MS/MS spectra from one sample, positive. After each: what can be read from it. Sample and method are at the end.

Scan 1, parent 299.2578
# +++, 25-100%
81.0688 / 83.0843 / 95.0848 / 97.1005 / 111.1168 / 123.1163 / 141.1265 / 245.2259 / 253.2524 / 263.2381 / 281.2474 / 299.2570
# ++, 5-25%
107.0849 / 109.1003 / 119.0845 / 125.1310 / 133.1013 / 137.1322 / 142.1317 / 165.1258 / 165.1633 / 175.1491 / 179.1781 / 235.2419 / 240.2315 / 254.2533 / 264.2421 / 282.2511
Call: Likely formula C18H34O3 ([M+H]+, ion C18H35O3+). Confidence 0.88. It comes off at 330 s.
Peaks: 81.0688: C6H9+; 83.0843: C6H11+; 95.0848: C7H11+; 97.1005: C7H13+; 107.0849: C8H11+; 109.1003: C8H13+; 111.1168: C8H15+; 119.0845: C9H11+; 123.1163: C9H15+; 125.1310: C9H17+; 133.1013: C10H13+; 137.1322: C10H17+; 141.1265: C9H17O+; 165.1633: C12H21+; 179.1781: C13H23+; 299.2570: C18H35O3+ precursor
Ranked candidates for C18H34O3 [M+H]+: 10-Oxooctadecanoic acid, CCCCCCCCC(=O)CCCCCCCCC(=O)O, p=0.26; FA 18:1+1O, CCCCCCCCC1OC1CCCCCCCC(=O)O, p=0.05; something else, p=0.69

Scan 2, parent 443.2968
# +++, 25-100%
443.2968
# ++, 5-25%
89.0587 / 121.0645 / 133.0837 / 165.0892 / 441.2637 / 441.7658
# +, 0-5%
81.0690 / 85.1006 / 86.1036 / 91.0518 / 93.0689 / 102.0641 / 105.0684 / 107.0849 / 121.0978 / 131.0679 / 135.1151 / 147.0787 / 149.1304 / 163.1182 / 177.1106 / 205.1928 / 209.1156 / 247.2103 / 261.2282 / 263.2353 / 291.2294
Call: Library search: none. Formula: undetermined. By mass alone: 121.0645 C8H9O+, 107.0849 C8H11+, 93.0689 C7H9+, 89.0587 C4H9O2+, 85.1006 C6H13+, 81.0690 C6H9+. Often a marker: 89.0587 (polyethylene glycol unit); isomers are possible. It comes off at 311 s.

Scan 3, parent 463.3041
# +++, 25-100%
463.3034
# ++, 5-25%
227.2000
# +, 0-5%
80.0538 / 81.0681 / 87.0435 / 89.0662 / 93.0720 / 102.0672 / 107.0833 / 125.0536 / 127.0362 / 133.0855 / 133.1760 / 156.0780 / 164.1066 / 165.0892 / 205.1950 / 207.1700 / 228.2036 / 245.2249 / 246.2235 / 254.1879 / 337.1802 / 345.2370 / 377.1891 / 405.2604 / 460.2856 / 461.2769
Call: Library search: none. Formula: undetermined. By mass alone: 133.0855 C6H13O3+, 87.0435 C4H7O2+. Often a marker: 133.0855 (polyethylene glycol unit); isomers are possible. It comes off at 318 s.

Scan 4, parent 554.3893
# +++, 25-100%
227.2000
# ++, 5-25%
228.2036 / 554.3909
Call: Likely formula C27H52O10 ([M+NH4]+, ion C27H56NO10+). Confidence 0.79. It comes off at 335 s.
Peaks: 227.2000: C14H27O2+; 554.3909: C27H56NO10+ precursor

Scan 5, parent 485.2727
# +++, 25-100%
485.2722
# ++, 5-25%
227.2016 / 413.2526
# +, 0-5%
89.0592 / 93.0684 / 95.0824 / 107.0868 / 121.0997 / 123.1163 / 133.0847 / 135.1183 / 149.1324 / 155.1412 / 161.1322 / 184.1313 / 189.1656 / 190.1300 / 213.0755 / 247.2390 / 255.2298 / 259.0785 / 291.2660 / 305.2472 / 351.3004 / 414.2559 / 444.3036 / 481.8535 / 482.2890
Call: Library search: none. Formula: undetermined. By mass alone: 133.0847 C6H13O3+, 123.1163 C9H15+, 89.0592 C4H9O2+. It comes off at 340 s.

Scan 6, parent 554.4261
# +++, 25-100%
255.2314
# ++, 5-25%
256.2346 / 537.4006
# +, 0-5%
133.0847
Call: Ion formula C28H60NO9+; adduct and structure open. It comes off at 352 s.

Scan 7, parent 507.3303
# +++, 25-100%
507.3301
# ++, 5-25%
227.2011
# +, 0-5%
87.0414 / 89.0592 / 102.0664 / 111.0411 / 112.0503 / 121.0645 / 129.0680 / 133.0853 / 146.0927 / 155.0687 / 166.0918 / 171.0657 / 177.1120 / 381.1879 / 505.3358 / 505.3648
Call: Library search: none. Formula: undetermined. By mass alone: 171.0657 C9H7N4+, 133.0853 C6H13O3+, 121.0645 C8H9O+, 89.0592 C4H9O2+. Often a marker: 133.0853 (polyethylene glycol unit), 89.0592 (polyethylene glycol unit); isomers are possible. It comes off at 318 s.

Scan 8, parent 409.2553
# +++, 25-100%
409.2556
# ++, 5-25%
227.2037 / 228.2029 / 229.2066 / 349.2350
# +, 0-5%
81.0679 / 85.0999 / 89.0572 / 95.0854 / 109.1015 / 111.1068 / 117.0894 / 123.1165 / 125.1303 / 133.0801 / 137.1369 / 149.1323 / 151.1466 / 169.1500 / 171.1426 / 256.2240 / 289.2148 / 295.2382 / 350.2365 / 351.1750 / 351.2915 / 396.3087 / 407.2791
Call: Likely formula C21H38O6 ([M+Na]+, ion C21H38NaO6+). This scan alone may not settle the call. Confidence 0.70. It comes off at 343 s.
Peaks: 85.0999: C6H13+; 95.0854: C7H11+; 109.1015: C8H13+; 117.0894: C6H13O2+; 123.1165: C9H15+; 149.1323: C11H17+; 151.1466: C11H19+; 289.2148: C19H29O2+; 349.2350: C21H33O4+ (H5NaO2 lost); 351.1750: C17H28NaO6+ (C4H10 lost); 409.2556: C21H38NaO6+ precursor

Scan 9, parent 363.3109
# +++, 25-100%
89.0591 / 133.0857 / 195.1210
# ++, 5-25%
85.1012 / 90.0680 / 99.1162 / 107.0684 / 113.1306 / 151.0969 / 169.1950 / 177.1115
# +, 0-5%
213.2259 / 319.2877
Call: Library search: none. Formula: undetermined. By mass alone: 151.0969 C7H11N4+, 99.1162 C7H15+, 89.0591 C4H9O2+, 85.1012 C6H13+. Often a marker: 89.0591 (polyethylene glycol unit); isomers are possible. It comes off at 330 s.

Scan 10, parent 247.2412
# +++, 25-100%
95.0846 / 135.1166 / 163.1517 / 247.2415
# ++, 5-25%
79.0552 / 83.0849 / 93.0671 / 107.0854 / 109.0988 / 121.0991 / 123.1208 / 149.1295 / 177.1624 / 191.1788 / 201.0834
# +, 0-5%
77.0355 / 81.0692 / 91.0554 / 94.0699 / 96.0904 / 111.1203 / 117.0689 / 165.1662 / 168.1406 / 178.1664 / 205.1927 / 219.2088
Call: Ion formula C18H31+; adduct and structure open. This scan alone may not settle the call. It comes off at 320 s.

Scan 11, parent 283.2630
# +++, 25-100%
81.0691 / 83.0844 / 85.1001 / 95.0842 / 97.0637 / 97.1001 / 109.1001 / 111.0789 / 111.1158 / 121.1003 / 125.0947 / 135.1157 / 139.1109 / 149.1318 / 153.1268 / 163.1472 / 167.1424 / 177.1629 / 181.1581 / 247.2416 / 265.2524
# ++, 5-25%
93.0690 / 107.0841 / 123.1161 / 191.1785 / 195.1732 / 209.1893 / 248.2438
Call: Ion formula C18H35O2+; adduct and structure open. Confidence 1.00. It comes off at 320 s.
Peaks: 81.0691: C6H9+; 83.0844: C6H11+; 85.1001: C6H13+; 93.0690: C7H9+; 95.0842: C7H11+; 97.0637: C6H9O+; 97.1001: C7H13+; 107.0841: C8H11+; 109.1001: C8H13+; 111.0789: C7H11O+; 111.1158: C8H15+; 121.1003: C9H13+; 123.1161: C9H15+; 125.0947: C8H13O+; 135.1157: C10H15+; 139.1109: C9H15O+; 149.1318: C11H17+; 153.1268: C10H17O+; 167.1424: C11H19O+; 181.1581: C12H21O+; 195.1732: C13H23O+ (C5H12O lost); 209.1893: C14H25O+ (C4H10O lost)

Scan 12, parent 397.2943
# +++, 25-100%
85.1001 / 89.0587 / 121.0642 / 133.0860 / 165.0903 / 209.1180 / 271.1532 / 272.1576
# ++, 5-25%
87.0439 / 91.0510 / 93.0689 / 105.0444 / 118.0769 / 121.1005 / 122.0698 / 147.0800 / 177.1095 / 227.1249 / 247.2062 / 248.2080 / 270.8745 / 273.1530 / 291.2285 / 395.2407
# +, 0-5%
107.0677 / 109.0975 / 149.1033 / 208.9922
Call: [M+H]+ of C23H40O5; a weak lead is CCCCCCC(C)(C)c1ccc(OCCOCCOCCOCCO)cc1 or something close to it. Confidence 0.51. It comes off at 317 s.
Peaks: 85.1001: C6H13+; 87.0439: C4H7O2+; 93.0689: C7H9+; 121.0642: C8H9O+; 121.1005: C9H13+; 147.0800: C10H11O+; 165.0903: C10H13O2+; 271.1532: C14H23O5+
Ranked candidates for C23H40O5 [M+H]+: CCCCCCC(C)(C)c1ccc(OCCOCCOCCOCCO)cc1, p=0.38; CCCC(C)(CC(C)C)c1ccc(OCCOCCOCCOCCO)cc1, p=0.05; CCC(C)CCC(CC)c1ccc(OCCOCCOCCOCCO)cc1, p=0.04; something else, p=0.53

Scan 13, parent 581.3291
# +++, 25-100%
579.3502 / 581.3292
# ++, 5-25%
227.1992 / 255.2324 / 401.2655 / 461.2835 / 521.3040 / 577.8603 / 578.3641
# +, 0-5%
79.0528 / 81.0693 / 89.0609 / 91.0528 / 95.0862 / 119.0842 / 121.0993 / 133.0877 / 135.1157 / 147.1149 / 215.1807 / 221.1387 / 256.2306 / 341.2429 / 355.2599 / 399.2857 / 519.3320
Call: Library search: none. Formula: undetermined. Losses from the precursor: C2H4O2 to 521.3040. By mass alone: 135.1157 C10H15+, 119.0842 C9H11+. It comes off at 340 s.

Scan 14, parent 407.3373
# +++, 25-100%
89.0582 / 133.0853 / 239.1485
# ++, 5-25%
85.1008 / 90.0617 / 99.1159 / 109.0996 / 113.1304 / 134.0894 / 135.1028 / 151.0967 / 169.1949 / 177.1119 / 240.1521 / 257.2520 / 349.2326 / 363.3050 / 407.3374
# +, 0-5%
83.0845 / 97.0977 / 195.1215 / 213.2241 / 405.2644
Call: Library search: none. Formula: undetermined. By mass alone: 151.0967 C7H11N4+, 133.0853 C6H13O3+, 99.1159 C7H15+, 85.1008 C6H13+. Often a marker: 133.0853 (polyethylene glycol unit); isomers are possible. It comes off at 328 s.

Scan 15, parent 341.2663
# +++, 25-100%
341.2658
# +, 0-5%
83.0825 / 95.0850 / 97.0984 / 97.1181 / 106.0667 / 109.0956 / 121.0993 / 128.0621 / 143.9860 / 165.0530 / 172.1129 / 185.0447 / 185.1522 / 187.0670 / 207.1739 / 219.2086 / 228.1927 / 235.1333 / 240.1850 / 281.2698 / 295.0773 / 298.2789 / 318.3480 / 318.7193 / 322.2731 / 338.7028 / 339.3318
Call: Ion formula probably C18H38NaO4+. This ion alone may not settle the call. It comes off at 331 s.

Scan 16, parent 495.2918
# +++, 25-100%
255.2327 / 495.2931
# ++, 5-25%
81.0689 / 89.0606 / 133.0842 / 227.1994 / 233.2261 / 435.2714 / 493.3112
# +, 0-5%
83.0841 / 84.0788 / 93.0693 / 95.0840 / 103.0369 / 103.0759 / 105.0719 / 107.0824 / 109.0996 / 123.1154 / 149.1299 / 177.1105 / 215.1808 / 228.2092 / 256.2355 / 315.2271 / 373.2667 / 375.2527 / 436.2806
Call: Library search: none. Formula: undetermined. By mass alone: 93.0693 C7H9+, 81.0689 C6H9+. It comes off at 342 s.

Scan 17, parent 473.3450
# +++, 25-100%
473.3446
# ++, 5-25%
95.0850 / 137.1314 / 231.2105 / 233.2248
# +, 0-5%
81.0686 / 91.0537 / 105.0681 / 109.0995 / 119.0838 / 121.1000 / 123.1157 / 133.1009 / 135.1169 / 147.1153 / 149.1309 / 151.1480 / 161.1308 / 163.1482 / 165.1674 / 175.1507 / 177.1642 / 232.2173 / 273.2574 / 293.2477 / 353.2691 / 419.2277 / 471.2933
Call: Ion formula C24H50NaO7+; adduct and structure open. This ion alone may not settle the call. Confidence 0.96. It comes off at 329 s.
Peaks: 81.0686: C6H9+; 91.0537: C7H7+; 95.0850: C7H11+; 109.0995: C8H13+; 119.0838: C9H11+; 121.1000: C9H13+; 123.1157: C9H15+; 133.1009: C10H13+; 135.1169: C10H15+; 137.1314: C10H17+; 147.1153: C11H15+; 149.1309: C11H17+; 151.1480: C11H19+; 161.1308: C12H17+; 232.2173: C17H28+•; 233.2248: C17H29+; 473.3446: C24H50NaO7+ precursor

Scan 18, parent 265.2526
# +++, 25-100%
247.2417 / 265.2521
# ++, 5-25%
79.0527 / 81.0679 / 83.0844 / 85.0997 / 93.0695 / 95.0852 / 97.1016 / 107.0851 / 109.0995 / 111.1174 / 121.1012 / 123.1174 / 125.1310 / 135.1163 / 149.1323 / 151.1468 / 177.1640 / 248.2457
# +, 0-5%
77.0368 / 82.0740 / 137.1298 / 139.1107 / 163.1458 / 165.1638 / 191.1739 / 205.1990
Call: Ion formula C18H33O+; adduct and structure open. It comes off at 319 s.

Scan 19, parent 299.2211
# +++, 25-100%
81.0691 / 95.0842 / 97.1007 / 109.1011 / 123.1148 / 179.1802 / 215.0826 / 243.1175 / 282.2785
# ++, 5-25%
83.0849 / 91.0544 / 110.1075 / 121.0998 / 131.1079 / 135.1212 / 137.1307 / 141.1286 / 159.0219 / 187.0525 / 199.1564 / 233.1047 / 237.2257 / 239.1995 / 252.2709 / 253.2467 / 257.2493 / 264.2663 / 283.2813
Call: Ion formula probably C17H31O4+. This scan alone may not settle the call. It comes off at 301 s.

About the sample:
Source: Homo sapiens
Instrument: maXis
This injection: method: maXis QTOF LC-MS
Data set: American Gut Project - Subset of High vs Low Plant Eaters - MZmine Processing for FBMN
